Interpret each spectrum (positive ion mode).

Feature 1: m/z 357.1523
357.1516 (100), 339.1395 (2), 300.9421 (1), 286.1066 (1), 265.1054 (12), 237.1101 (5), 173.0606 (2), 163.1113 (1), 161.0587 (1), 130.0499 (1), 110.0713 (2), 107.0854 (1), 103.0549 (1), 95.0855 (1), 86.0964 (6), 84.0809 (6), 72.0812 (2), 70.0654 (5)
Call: By mass alone: 130.0499 C5H8NO3+, 110.0713 C5H8N3+, 107.0854 C8H11+, 95.0855 C7H11+, 86.0964 C5H12N+, 84.0809 C5H10N+, 72.0812 C4H10N+, 70.0654 C4H8N+. Often a marker: 110.0713 (histidine immonium), 86.0964 (leucine or isoleucine immonium), 84.0809 (lysine or pipecolate immonium); isomers are possible. Candidate ion formulas, none certain: C11H26N4O7P+ (score 0.20, explains 88%). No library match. RT = 184 s

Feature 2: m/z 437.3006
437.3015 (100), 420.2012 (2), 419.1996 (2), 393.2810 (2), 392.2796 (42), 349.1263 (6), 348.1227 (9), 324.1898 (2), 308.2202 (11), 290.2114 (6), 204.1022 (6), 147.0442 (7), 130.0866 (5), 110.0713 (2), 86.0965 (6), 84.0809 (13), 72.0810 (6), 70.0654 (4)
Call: Precursor loses CH3NO to 392.2796. By mass alone: 130.0866 C6H12NO2+, 86.0965 C5H12N+, 84.0809 C5H10N+, 72.0810 C4H10N+, 70.0654 C4H8N+. Often a marker: 86.0965 (leucine or isoleucine immonium), 84.0809 (lysine or pipecolate immonium); isomers are possible. Candidate ion formulas, none certain: C24H41N2O5+ (score 0.36, explains 66%). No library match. RT = 185 s

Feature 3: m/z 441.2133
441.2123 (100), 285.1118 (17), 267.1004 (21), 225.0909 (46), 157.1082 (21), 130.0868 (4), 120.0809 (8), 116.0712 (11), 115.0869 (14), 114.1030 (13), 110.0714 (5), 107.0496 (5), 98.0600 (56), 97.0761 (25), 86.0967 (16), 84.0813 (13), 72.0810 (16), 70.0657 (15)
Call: Ion C23H29N4O5+, likely [M+H]+ of C23H28N4O5; structure open. Confidence 0.76. RT = 185 s.
Assigned peaks: m/z 441.2123 C23H29N4O5+ precursor; m/z 285.1118 C17H17O4+ loss of C6H12N4O; m/z 225.0909 C15H13O2+; m/z 157.1082 C6H13N4O+; m/z 130.0868 C6H12NO2+; m/z 120.0809 C8H10N+; m/z 116.0712 C5H10NO2+; m/z 115.0869 C5H11N2O+; m/z 114.1030 C5H12N3+; m/z 110.0714 C5H8N3+; m/z 107.0496 C7H7O+; m/z 98.0600 C5H8NO+; m/z 97.0761 C5H9N2+; m/z 86.0967 C5H12N+; m/z 84.0813 C5H10N+; m/z 72.0810 C4H10N+; m/z 70.0657 C4H8N+
Chance of each structure for C23H28N4O5 [M+H]+: N=C(N)NCCCCNC(=O)C1c2cc(CCC(=O)O)ccc2OC1c1ccc(O)cc1 (in silico) (13%); N=C(N)NCCCCNC(=O)C1C(c2ccc(O)cc2)C(C(=O)O)C1c1ccc(O)cc1 (in silico) (3%); not listed (84%)

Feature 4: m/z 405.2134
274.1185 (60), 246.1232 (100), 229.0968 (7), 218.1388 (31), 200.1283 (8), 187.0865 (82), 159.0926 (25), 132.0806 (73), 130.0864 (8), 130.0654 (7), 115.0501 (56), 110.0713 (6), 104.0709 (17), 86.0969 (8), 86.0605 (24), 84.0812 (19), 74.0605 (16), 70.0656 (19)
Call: [M+H]+ of C20H28N4O5; a weak lead is CCC(C)C(NC(=O)C(Cc1c[nH]c2ccccc12)NC(=O)C(N)CO)C(=O)O or something close to it. Class: Carboxylic acids and derivatives. Confidence 0.51. RT = 186 s.
Assigned peaks: m/z 274.1185 C14H16N3O3+ loss of C6H13NO2; m/z 246.1232 C13H16N3O2+ loss of C7H13NO3; m/z 229.0968 C13H13N2O2+ loss of C7H16N2O3; m/z 218.1388 C10H20NO4+ loss of C10H9N3O; m/z 200.1283 C10H18NO3+; m/z 187.0865 C11H11N2O+; m/z 159.0926 C10H11N2+; m/z 132.0806 C9H10N+; m/z 130.0864 C6H12NO2+; m/z 130.0654 C9H8N+; m/z 115.0501 C4H7N2O2+; m/z 110.0713 C5H8N3+; m/z 104.0709 C4H10NO2+; m/z 86.0969 C5H12N+; m/z 86.0605 C4H8NO+; m/z 84.0812 C5H10N+; m/z 74.0605 C3H8NO+; m/z 70.0656 C4H8N+
Chance of each structure for C20H28N4O5 [M+H]+: CCC(C)C(NC(=O)C(Cc1c[nH]c2ccccc12)NC(=O)C(N)CO)C(=O)O (9%); CC(C)CC(NC(=O)C(Cc1c[nH]c2ccccc12)NC(=O)C(N)CO)C(=O)O (6%); not listed (85%)

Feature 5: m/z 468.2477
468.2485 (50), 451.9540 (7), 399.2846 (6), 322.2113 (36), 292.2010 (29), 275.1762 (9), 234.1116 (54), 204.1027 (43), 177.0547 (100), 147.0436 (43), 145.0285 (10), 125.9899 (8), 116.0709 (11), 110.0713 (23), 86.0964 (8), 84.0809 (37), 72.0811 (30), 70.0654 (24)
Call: [M+H]+ of C26H33N3O5; a weak lead is COc1cc(C=CC(=O)NCCCCNCCCNC(=O)C=Cc2ccc(O)cc2)ccc1O or something close to it. Confidence 0.52. RT = 186 s.
Assigned peaks: m/z 468.2485 C26H34N3O5+ precursor; m/z 322.2113 C17H28N3O3+ loss of C9H6O2; m/z 292.2010 C16H26N3O2+ loss of C10H8O3; m/z 275.1762 C16H23N2O2+ loss of C10H11NO3; m/z 234.1116 C13H16NO3+; m/z 204.1027 C12H14NO2+; m/z 177.0547 C10H9O3+; m/z 147.0436 C9H7O2+; m/z 145.0285 C9H5O2+; m/z 116.0709 C5H10NO2+; m/z 110.0713 C5H8N3+; m/z 86.0964 C5H12N+; m/z 84.0809 C5H10N+; m/z 72.0811 C4H10N+; m/z 70.0654 C4H8N+
Chance of each structure for C26H33N3O5 [M+H]+: COc1cc(C=CC(=O)NCCCN(CCCCN)C(=O)C=Cc2ccc(O)cc2)ccc1O (22%); COc1cc(C=CC(=O)N(CCCCN)CCCNC(=O)C=Cc2ccc(O)cc2)ccc1O (21%); COc1cc(C=CC(=O)N(CCCN)CCCCNC(=O)C=Cc2ccc(O)cc2)ccc1O (5%); COc1cc(C=CC(=O)NCCCCNCCCNC(=O)C=Cc2ccc(O)cc2)ccc1O (3%); not listed (49%)

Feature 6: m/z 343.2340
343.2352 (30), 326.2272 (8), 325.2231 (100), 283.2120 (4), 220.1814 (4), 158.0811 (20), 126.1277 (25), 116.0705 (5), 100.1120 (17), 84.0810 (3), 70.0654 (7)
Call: Precursor loses H2O to 325.2231. Candidate ion formulas, none certain: C16H31N4O4+ (score 0.89, explains 92%). Top candidate: [M+H]+ of C16H30N4O4. If C16H31N4O4+: fragments: 325.2231 C16H29N4O3+, 158.0811 C7H12NO3+, 126.1277 C8H16N+, 116.0705 C5H10NO2+, 100.1120 C6H14N+, 70.0654 C4H8N+. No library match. RT = 187 s

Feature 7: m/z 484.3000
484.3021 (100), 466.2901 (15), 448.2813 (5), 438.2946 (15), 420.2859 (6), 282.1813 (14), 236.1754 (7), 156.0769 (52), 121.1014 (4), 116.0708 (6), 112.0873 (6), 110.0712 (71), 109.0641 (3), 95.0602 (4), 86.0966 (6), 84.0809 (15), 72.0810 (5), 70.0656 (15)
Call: Ion formula probably C24H42N3O7+. Confidence 0.62. RT = 188 s.
Assigned peaks: m/z 484.3021 C24H42N3O7+ precursor; m/z 466.2901 C24H40N3O6+ loss of H2O; m/z 448.2813 C24H38N3O5+ loss of 2 H2O; m/z 438.2946 C23H40N3O5+ loss of CH2O2; m/z 420.2859 C23H38N3O4+ loss of CH2O2 + H2O; m/z 282.1813 C14H24N3O3+; m/z 236.1754 C13H22N3O+; m/z 156.0769 C6H10N3O2+; m/z 121.1014 C9H13+; m/z 116.0708 C5H10NO2+; m/z 112.0873 C5H10N3+; m/z 110.0712 C5H8N3+; m/z 109.0641 C7H9O+; m/z 95.0602 C5H7N2+; m/z 86.0966 C5H12N+; m/z 84.0809 C5H10N+; m/z 72.0810 C4H10N+; m/z 70.0656 C4H8N+

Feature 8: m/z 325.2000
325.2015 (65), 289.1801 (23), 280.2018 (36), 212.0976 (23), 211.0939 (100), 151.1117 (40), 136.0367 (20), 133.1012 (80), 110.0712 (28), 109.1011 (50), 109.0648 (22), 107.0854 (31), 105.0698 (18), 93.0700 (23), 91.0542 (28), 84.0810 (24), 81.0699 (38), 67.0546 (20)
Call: Precursor loses 2 H2O to 289.1801. By mass alone: 151.1117 C10H15O+, 133.1012 C10H13+, 110.0712 C5H8N3+, 109.1011 C8H13+, 109.0648 C7H9O+, 107.0854 C8H11+, 105.0698 C8H9+, 93.0700 C7H9+, 91.0542 C7H7+, 84.0810 C5H10N+, 81.0699 C6H9+, 67.0546 C5H7+. Often a marker: 110.0712 (histidine immonium), 91.0542 (benzyl or tropylium), 84.0810 (lysine or pipecolate immonium); isomers are possible. Formula: undetermined. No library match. RT = 188 s

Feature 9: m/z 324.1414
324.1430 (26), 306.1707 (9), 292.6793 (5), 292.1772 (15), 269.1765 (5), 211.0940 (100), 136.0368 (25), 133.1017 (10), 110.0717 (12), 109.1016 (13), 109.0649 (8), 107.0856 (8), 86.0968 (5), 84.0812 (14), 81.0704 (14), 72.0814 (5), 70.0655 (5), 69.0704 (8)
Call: Ion formula probably C14H23NNaO6+. Confidence 0.59. RT = 189 s.
Assigned peaks: m/z 324.1430 C14H23NNaO6+ precursor; m/z 211.0940 C9H16NaO4+ loss of C5H7NO2; m/z 136.0368 C5H7NNaO2+ loss of C9H16O4; m/z 133.1017 C10H13+ loss of C4H10NNaO6; m/z 109.1016 C8H13+; m/z 109.0649 C7H9O+; m/z 107.0856 C8H11+; m/z 86.0968 C5H12N+; m/z 84.0812 C5H10N+; m/z 81.0704 C6H9+; m/z 72.0814 C4H10N+; m/z 70.0655 C4H8N+; m/z 69.0704 C5H9+

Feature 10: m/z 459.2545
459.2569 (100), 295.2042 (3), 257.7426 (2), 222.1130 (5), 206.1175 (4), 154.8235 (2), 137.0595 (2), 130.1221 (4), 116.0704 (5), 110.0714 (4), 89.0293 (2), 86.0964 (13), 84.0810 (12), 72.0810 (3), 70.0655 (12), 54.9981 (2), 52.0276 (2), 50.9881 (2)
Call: Ion formula probably C28H32FN4O+. This scan alone may not settle the call. Confidence 0.69. RT = 189 s.
Assigned peaks: m/z 459.2569 C28H32FN4O+ precursor; m/z 130.1221 C7H16NO+; m/z 86.0964 C5H12N+; m/z 84.0810 C5H10N+; m/z 72.0810 C4H10N+; m/z 70.0655 C4H8N+; m/z 54.9981 C3F+
Chance of each structure for C28H31FN4O [M+H]+: CCC(c1nc2ccc(C#CC3CN(C4CCC4)C3)cc2n1-c1c(F)cccc1C=O)N(C)C (19%); not listed (81%)

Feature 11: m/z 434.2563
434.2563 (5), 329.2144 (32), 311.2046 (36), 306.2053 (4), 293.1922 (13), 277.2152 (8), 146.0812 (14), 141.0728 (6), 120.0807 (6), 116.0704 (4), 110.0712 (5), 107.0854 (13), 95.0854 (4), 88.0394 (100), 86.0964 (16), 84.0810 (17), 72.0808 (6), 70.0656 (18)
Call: Candidate ion formulas, none certain: C21H40NO6S+ (score 0.82, explains 94%). Top candidate: [M+H]+ of C21H39NO6S. If C21H40NO6S+: fragments: 329.2144 C18H33O3S+, 311.2046 C18H31O2S+, 293.1922 C18H29OS+, 277.2152 C18H29O2+, 146.0812 C6H12NO3+, 141.0728 C8H13S+, 120.0807 C8H10N+, 116.0704 C5H10NO2+, 107.0854 C8H11+, 95.0854 C7H11+, 88.0394 C3H6NO2+, 86.0964 C5H12N+, 84.0810 C5H10N+, 72.0808 C4H10N+, 70.0656 C4H8N+. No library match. RT = 189 s

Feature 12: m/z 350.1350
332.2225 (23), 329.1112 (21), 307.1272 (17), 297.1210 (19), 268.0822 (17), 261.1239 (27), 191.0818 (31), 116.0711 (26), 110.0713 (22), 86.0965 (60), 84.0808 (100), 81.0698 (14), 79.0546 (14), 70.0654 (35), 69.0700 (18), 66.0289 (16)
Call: Ion formula probably C16H20N3O6+. This scan alone may not settle the call. Confidence 0.85. RT = 189 s.
Assigned peaks: m/z 297.1210 C14H19NO6+•; m/z 268.0822 C12H14NO6+ loss of C4H6N2; m/z 261.1239 C14H17N2O3+ loss of C2H3NO3; m/z 191.0818 C10H11N2O2+ loss of C6H9NO4; m/z 116.0711 C5H10NO2+; m/z 110.0713 C5H8N3+; m/z 86.0965 C5H12N+; m/z 84.0808 C5H10N+; m/z 81.0698 C6H9+; m/z 79.0546 C6H7+; m/z 70.0654 C4H8N+; m/z 69.0700 C5H9+

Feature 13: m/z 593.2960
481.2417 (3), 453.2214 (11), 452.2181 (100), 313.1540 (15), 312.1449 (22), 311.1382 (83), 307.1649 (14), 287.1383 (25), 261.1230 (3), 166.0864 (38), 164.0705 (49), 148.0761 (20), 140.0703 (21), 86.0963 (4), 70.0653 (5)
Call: Ion C32H41N4O7+, likely [M+H]+ of C32H40N4O7; structure open. Class: Tetrapyrroles and derivatives. Confidence 0.88. RT = 189 s.
Assigned peaks: m/z 452.2181 C25H30N3O5+ loss of C7H11NO2; m/z 313.1540 C18H21N2O3+; m/z 312.1449 C15H22NO6+; m/z 311.1382 C18H19N2O3+; m/z 307.1649 C16H23N2O4+; m/z 287.1383 C16H19N2O3+; m/z 166.0864 C9H12NO2+; m/z 164.0705 C9H10NO2+; m/z 148.0761 C9H10NO+; m/z 140.0703 C7H10NO2+; m/z 70.0653 C4H8N+

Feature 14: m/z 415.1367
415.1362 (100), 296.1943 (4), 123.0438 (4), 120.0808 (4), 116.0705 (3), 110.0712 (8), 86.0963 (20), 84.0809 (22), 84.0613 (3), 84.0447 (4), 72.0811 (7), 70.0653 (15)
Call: By mass alone: 123.0438 C7H7O2+, 120.0808 C8H10N+, 116.0705 C5H10NO2+, 110.0712 C5H8N3+, 86.0963 C5H12N+, 84.0809 C5H10N+, 84.0447 C4H6NO+, 72.0811 C4H10N+, 70.0653 C4H8N+. Often a marker: 120.0808 (phenylalanine immonium), 110.0712 (histidine immonium), 86.0963 (leucine or isoleucine immonium); isomers are possible. Formula: undetermined. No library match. RT = 190 s

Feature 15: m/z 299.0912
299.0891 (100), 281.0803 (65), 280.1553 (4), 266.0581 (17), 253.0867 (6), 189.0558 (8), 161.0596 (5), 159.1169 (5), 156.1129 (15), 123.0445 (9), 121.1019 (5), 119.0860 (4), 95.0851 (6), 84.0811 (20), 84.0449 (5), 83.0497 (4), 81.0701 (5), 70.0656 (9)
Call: Precursor loses H2O to 281.0803. By mass alone: 156.1129 C7H14N3O+, 123.0445 C7H7O2+, 121.1019 C9H13+, 119.0860 C9H11+, 95.0851 C7H11+, 84.0811 C5H10N+, 84.0449 C4H6NO+, 83.0497 C5H7O+, 81.0701 C6H9+, 70.0656 C4H8N+. Often a marker: 84.0811 (lysine or pipecolate immonium); isomers are possible. Formula: undetermined. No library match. RT = 191 s

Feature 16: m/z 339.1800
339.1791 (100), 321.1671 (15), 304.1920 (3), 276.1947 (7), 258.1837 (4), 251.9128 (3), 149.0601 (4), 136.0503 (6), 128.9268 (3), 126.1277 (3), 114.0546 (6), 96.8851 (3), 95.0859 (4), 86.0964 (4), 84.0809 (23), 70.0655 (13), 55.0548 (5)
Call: By mass alone: 126.1277 C8H16N+, 114.0546 C5H8NO2+, 95.0859 C7H11+, 86.0964 C5H12N+, 84.0809 C5H10N+, 70.0655 C4H8N+, 55.0548 C4H7+. Often a marker: 86.0964 (leucine or isoleucine immonium), 84.0809 (lysine or pipecolate immonium), 70.0655 (proline immonium); isomers are possible. Formula: undetermined. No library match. RT = 191 s

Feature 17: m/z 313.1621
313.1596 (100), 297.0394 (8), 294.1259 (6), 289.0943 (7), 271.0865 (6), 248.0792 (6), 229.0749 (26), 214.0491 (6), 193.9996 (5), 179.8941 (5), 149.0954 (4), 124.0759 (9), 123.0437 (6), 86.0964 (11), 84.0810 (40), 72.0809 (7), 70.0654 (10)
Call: By mass alone: 124.0759 C7H10NO+, 86.0964 C5H12N+, 84.0810 C5H10N+, 72.0809 C4H10N+, 70.0654 C4H8N+. Often a marker: 86.0964 (leucine or isoleucine immonium), 84.0810 (lysine or pipecolate immonium), 70.0654 (proline immonium); isomers are possible. Formula: undetermined. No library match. RT = 191 s

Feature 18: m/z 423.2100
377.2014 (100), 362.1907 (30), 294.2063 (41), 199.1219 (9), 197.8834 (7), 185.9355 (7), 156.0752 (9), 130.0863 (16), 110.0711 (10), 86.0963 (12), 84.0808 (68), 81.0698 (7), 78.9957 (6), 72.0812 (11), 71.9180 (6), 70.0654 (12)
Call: By mass alone: 130.0863 C6H12NO2+, 110.0711 C5H8N3+, 86.0963 C5H12N+, 84.0808 C5H10N+, 81.0698 C6H9+, 72.0812 C4H10N+, 70.0654 C4H8N+. Often a marker: 84.0808 (lysine or pipecolate immonium); isomers are possible. Formula: undetermined. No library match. RT = 192 s

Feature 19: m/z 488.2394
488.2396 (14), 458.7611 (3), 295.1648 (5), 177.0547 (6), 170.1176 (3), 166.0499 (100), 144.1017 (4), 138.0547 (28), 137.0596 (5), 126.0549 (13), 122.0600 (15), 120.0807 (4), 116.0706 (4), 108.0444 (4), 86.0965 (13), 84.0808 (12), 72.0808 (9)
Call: By mass alone: 138.0547 C7H8NO2+, 126.0549 C6H8NO2+, 122.0600 C7H8NO+, 86.0965 C5H12N+, 84.0808 C5H10N+, 72.0808 C4H10N+. Candidate ion formulas, none certain: C25H34N3O7+ (score 0.08, explains 94%). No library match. RT = 193 s

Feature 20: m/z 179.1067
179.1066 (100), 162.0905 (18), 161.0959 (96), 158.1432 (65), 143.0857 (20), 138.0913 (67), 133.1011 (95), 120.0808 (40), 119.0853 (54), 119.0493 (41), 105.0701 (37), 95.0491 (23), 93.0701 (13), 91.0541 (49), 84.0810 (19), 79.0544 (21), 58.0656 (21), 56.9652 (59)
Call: Precursor loses H2O to 161.0959, 2 H2O to 143.0857, CH2O2 to 133.1011, C2H4O2 to 119.0853. By mass alone: 138.0913 C8H12NO+, 133.1011 C10H13+, 120.0808 C8H10N+, 119.0853 C9H11+, 105.0701 C8H9+, 95.0491 C6H7O+, 93.0701 C7H9+, 91.0541 C7H7+, 84.0810 C5H10N+, 79.0544 C6H7+, 58.0656 C3H8N+. Often a marker: 120.0808 (phenylalanine immonium), 91.0541 (benzyl or tropylium), 84.0810 (lysine or pipecolate immonium); isomers are possible. Formula: undetermined. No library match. RT = 194 s

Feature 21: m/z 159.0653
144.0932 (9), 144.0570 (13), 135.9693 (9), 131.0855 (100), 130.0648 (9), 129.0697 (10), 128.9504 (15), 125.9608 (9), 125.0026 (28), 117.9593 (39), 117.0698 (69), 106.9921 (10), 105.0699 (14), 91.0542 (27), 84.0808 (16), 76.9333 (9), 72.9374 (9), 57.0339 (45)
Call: By mass alone: 105.0699 C8H9+, 91.0542 C7H7+, 57.0339 C3H5O+. Often a marker: 91.0542 (benzyl or tropylium); isomers are possible. Formula: undetermined. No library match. RT = 194 s

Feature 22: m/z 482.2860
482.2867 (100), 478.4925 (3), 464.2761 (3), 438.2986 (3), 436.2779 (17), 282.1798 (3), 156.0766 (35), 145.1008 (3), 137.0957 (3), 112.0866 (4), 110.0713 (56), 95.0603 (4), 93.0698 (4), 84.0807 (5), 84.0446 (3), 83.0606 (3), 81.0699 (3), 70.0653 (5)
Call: Ion C24H40N3O7+, likely [M+H]+ of C24H39N3O7; structure open. This scan alone may not settle the call. Confidence 0.73. RT = 194 s.
Assigned peaks: m/z 482.2867 C24H40N3O7+ precursor; m/z 464.2761 C24H38N3O6+ loss of H2O; m/z 282.1798 C14H24N3O3+; m/z 156.0766 C6H10N3O2+; m/z 145.1008 C11H13+; m/z 137.0957 C9H13O+; m/z 112.0866 C5H10N3+; m/z 110.0713 C5H8N3+; m/z 95.0603 C5H7N2+; m/z 93.0698 C7H9+; m/z 84.0807 C5H10N+; m/z 84.0446 C4H6NO+; m/z 83.0606 C4H7N2+; m/z 81.0699 C6H9+; m/z 70.0653 C4H8N+

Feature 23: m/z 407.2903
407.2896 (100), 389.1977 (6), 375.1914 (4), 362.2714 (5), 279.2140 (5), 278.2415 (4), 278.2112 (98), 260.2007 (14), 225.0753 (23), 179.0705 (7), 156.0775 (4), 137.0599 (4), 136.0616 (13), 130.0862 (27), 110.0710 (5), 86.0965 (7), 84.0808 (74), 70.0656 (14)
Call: Candidate ion formulas, none certain: C23H39N2O4+ (score 0.61, explains 63%). Top candidate: [M+H]+ of C23H38N2O4. If C23H39N2O4+: fragments: 278.2112 C17H28NO2+, 260.2007 C17H26NO+, 179.0705 C10H11O3+, 130.0862 C6H12NO2+, 86.0965 C5H12N+, 84.0808 C5H10N+, 70.0656 C4H8N+. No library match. RT = 195 s

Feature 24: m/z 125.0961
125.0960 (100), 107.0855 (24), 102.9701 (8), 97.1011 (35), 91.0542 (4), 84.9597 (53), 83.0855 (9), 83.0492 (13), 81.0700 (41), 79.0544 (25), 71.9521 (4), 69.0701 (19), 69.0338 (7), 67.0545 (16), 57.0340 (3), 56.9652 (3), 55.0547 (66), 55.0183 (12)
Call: Ion C8H13O+, likely [M+H]+ of C8H12O; structure open. Confidence 0.79. RT = 195 s.
Assigned peaks: m/z 125.0960 C8H13O+ precursor; m/z 107.0855 C8H11+ loss of H2O; m/z 97.1011 C7H13+ loss of CO; m/z 91.0542 C7H7+ loss of CH6O; m/z 83.0855 C6H11+ loss of C2H2O; m/z 83.0492 C5H7O+ loss of C3H6; m/z 81.0700 C6H9+ loss of C2H4O; m/z 79.0544 C6H7+ loss of C2H6O; m/z 69.0701 C5H9+ loss of C3H4O; m/z 69.0338 C4H5O+ loss of C4H8; m/z 67.0545 C5H7+ loss of C3H6O; m/z 57.0340 C3H5O+ loss of C5H8; m/z 55.0547 C4H7+ loss of C4H6O; m/z 55.0183 C3H3O+ loss of C5H10

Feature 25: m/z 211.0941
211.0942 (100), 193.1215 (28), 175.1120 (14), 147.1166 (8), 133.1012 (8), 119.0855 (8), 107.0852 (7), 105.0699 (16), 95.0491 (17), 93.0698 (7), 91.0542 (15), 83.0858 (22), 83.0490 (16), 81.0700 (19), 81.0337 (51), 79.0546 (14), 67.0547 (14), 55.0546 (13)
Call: By mass alone: 107.0852 C8H11+, 83.0858 C6H11+, 83.0490 C5H7O+, 81.0700 C6H9+, 67.0547 C5H7+, 55.0546 C4H7+. Formula: undetermined. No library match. RT = 195 s

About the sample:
Sample origin: Mus musculus
MS platform: Q Exactive
Latitude and longitude as deposited: 42.06 N, 87.67 W
Sleep: ad libitum
Material: stool
Treatment: BBS (control)
Method: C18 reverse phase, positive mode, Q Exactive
Time: necropsy
Strain: C57BL/6N
Extract: methanol-water (1:1)
Data set: ONR Primary - Stool
